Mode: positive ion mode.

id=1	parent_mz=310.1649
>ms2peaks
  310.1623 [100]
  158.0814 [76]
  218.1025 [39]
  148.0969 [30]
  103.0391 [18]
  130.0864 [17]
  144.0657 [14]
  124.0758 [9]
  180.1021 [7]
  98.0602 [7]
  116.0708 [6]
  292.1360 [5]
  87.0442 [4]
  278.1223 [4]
Ranked ion formulas (unconfirmed): C16H24NO5+ 0.76. Assuming C16H24NO5+: peaks explained: 218.1025 C9H16NO5+, 180.1021 C10H14NO2+, 158.0814 C7H12NO3+, 148.0969 C6H14NO3+, 144.0657 C6H10NO3+, 130.0864 C6H12NO2+, 124.0758 C7H10NO+, 116.0708 C5H10NO2+, 103.0391 C4H7O3+, 98.0602 C5H8NO+, 87.0442 C4H7O2+. Elutes at 44 s.

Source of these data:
Mass spectrometer: Q Exactive
Study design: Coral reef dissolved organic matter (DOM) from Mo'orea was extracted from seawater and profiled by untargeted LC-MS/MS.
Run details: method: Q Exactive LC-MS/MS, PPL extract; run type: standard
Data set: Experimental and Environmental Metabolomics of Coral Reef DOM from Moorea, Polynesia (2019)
